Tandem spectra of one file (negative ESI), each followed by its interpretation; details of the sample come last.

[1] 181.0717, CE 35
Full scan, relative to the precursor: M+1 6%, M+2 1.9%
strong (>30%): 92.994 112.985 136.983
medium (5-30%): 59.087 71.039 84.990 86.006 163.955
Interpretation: Best ion formula, uncertain: C6H13O6-. Some main peaks are unassigned, so the spectrum may be mixed. Retention time: 4.9 min.

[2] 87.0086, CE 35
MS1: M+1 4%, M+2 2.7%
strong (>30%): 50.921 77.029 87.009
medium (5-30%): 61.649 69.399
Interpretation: Best ion formula, uncertain: C3H3O3-. This scan alone may not settle the call. Some main peaks are unassigned, so the spectrum may be mixed. Retention time: 4.9 min.

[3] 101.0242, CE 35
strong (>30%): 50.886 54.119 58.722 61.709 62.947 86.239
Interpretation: Best ion formula, uncertain: C4H5O3-. This scan alone may not settle the call. Some main peaks are unassigned, so the spectrum may be mixed. The spectrum may be mixed. Retention time: 4.9 min.

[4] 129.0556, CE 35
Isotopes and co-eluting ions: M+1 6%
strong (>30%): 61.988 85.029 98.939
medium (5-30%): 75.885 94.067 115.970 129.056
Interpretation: Best ion formula, uncertain: C6H9O3-. Some main peaks are unassigned, so the spectrum may be mixed. Retention time: 4.9 min.

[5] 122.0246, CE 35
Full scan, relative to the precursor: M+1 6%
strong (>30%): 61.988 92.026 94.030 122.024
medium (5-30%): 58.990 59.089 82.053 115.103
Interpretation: Best ion formula, uncertain: C6H4NO2-. Retention time: 4.9 min.

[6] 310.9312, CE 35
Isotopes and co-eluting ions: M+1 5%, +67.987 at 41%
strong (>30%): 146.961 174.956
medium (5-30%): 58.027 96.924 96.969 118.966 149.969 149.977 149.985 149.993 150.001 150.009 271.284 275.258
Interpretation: Reads as inorganic or metal-containing ion. (p = 0.80). Retention time: 4.9 min.

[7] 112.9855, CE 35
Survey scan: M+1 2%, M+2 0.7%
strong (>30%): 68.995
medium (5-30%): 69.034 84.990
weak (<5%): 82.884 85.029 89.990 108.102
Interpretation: Likely Trifluoroacetic acid, O=C(O)C(F)(F)F (C2HF3O2, [M-H]-). Likely class: Carboxylic acids and derivatives. (p = 0.81). Retention time: 4.9 min.
Structure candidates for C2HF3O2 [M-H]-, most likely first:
- Trifluoroacetic acid, O=C(O)C(F)(F)F, p=0.81
- none of these, p=0.19
Peak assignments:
- 68.995 CF3- (CO2 lost)
- 84.990 CF3O- (CO lost)

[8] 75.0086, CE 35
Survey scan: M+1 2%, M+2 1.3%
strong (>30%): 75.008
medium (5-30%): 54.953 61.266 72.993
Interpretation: Ion formula C2H3O3-; adduct and structure open. This scan alone may not settle the call. Retention time: 4.9 min.

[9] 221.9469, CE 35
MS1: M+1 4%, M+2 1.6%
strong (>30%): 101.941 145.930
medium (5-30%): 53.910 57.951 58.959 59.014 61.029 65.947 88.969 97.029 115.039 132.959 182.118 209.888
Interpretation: Reads as inorganic or metal-containing ion. (p = 0.80). Retention time: 4.9 min.

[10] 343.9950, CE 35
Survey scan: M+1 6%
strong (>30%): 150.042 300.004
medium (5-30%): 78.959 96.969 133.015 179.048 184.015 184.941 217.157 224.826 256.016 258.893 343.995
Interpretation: Reads as inorganic or metal-containing ion. This scan alone may not settle the call. (p = 0.78). Retention time: 4.9 min.

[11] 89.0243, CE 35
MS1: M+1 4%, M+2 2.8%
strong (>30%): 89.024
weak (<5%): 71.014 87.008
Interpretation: Ion C3H5O3-, likely [M-H]- of C3H6O3; structure open. (p = 0.97). Retention time: 4.9 min.
Structure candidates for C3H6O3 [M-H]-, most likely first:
- Lactic acid, CC(O)C(=O)O, p=0.49
- Dihydroxyacetone, O=C(CO)CO, p=0.08
- none of these, p=0.43
Peak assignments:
- 71.014 C3H3O2- (H2O lost)
- 89.024 C3H5O3- precursor

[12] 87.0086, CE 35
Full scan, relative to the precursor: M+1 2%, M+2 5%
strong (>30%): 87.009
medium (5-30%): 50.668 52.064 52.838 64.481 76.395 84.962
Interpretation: Best ion formula, uncertain: C3H3O3-. This scan alone may not settle the call. Some main peaks are unassigned, so the spectrum may be mixed. Retention time: 4.9 min.

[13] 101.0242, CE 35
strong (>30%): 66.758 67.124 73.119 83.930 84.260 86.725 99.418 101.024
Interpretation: Best ion formula, uncertain: C4H5O3-. This scan alone may not settle the call. Some main peaks are unassigned, so the spectrum may be mixed. The spectrum may be mixed. Retention time: 5.0 min.

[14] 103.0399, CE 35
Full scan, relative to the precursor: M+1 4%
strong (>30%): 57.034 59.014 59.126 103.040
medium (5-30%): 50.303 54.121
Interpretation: Ion formula C4H7O3-; adduct and structure open. (p = 1.00). Retention time: 5.0 min.
Peak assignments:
- 57.034 C3H5O- (CH2O2 lost)
- 59.014 C2H3O2- (C2H4O lost)
- 103.040 C4H7O3- precursor

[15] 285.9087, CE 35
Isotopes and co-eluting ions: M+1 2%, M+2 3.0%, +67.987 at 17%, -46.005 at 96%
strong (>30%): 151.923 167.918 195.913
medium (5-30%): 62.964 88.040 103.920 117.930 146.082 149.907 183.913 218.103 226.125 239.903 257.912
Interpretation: Reads as inorganic or metal-containing ion. (p = 0.80). Retention time: 5.0 min.

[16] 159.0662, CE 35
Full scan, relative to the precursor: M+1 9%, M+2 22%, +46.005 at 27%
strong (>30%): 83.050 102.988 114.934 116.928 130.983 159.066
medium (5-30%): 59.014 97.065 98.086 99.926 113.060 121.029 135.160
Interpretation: Ion formula C7H11O4-; adduct and structure open. This scan alone may not settle the call. Some main peaks are unassigned, so the spectrum may be mixed. Retention time: 5.0 min.

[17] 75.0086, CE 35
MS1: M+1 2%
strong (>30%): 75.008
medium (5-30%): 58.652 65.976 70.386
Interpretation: Ion formula C2H3O3-; adduct and structure open. This scan alone may not settle the call. Retention time: 5.0 min.

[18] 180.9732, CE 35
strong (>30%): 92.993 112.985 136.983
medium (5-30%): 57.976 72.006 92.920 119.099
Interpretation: Reads as inorganic or metal-containing ion. (p = 0.80) The spectrum may be mixed. Retention time: 5.0 min.

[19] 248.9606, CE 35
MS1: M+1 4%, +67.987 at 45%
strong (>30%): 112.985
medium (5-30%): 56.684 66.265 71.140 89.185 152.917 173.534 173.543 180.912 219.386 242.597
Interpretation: Reads as inorganic or metal-containing ion. This scan alone may not settle the call. (p = 0.78). Retention time: 5.0 min.

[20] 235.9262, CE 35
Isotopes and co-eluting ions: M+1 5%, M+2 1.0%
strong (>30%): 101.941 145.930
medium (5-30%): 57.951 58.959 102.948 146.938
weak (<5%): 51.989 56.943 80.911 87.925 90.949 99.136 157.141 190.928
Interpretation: Reads as inorganic or metal-containing ion. (p = 0.80). Retention time: 5.0 min.

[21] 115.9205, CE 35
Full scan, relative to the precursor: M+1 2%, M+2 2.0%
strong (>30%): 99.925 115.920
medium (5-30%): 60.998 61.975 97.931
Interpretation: Reads as inorganic or metal-containing ion. (p = 0.65). Retention time: 5.0 min.

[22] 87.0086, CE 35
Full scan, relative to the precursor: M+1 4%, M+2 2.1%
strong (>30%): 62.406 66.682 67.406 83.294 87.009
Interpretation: Best ion formula, uncertain: C3H3O3-. This scan alone may not settle the call. Some main peaks are unassigned, so the spectrum may be mixed. Retention time: 5.0 min.

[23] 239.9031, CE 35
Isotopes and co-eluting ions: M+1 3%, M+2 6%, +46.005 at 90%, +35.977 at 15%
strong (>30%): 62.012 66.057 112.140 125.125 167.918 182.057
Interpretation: Reads as iron adduct ion (FeC3H4O7S-). This scan alone may not settle the call. (p = 0.78). Retention time: 5.0 min.

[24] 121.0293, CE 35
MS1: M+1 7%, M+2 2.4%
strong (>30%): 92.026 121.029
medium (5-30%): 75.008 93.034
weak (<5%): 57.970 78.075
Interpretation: [M-H]- of C7H6O2; a weak lead is 4-hydroxybenzaldehyde, O=Cc1ccc(O)cc1 or something close to it. Likely class: Organooxygen compounds. (p = 0.64). Retention time: 5.1 min.
Structure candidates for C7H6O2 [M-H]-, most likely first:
- 4-hydroxybenzaldehyde, O=Cc1ccc(O)cc1, p=0.49
- 3-Hydroxybenzaldehyde, O=Cc1cccc(O)c1, p=0.18
- 3-(hydroxymethylidene)cyclopenta-1,4-diene-1-carbaldehyde, O=CC1=CC(=CO)C=C1, p=0.04
- none of these, p=0.29
Peak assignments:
- 92.026 C6H4O-•
- 93.034 C6H5O- (CO lost)
- 121.029 C7H5O2- precursor

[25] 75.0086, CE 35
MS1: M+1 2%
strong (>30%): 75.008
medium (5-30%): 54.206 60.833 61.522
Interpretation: Best ion formula, uncertain: C2H3O3-. This scan alone may not settle the call. Retention time: 5.1 min.

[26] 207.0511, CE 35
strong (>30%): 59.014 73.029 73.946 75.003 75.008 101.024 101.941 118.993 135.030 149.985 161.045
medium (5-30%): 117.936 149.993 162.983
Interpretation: Ion formula C7H11O7-; adduct and structure open. Some main peaks are unassigned, so the spectrum may be mixed. The spectrum may be mixed. Retention time: 5.1 min.

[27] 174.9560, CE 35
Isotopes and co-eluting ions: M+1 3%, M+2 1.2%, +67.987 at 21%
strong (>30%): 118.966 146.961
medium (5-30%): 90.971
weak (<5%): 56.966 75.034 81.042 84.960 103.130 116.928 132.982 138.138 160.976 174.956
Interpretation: Reads as calcium adduct ion (CaC3H3O6-). (p = 0.89). Retention time: 5.1 min.

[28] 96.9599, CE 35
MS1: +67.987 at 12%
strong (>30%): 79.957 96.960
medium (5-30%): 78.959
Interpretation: Reads as inorganic or metal-containing ion. This scan alone may not settle the call. (p = 0.78). Retention time: 5.1 min.

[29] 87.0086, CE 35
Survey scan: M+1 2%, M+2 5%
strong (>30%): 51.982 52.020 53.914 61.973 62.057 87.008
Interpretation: Ion formula C3H3O3-; adduct and structure open. May be an in-source fragment. Some main peaks are unassigned, so the spectrum may be mixed. Retention time: 5.1 min.

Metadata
Organism: Homo sapiens
Acquired on: Thermo Fusion Tribrid Orbitrap
Material: colon biopsy
Clinical group: ulcerative colitis
Treatment: after FMT-AID
This injection: sample source: Biopsy; factor: Post-FMT; chromatography: Reversed phase; ACQUITY UPLC CSH C18 (100 x 1 mm, 1.7 um)
Title: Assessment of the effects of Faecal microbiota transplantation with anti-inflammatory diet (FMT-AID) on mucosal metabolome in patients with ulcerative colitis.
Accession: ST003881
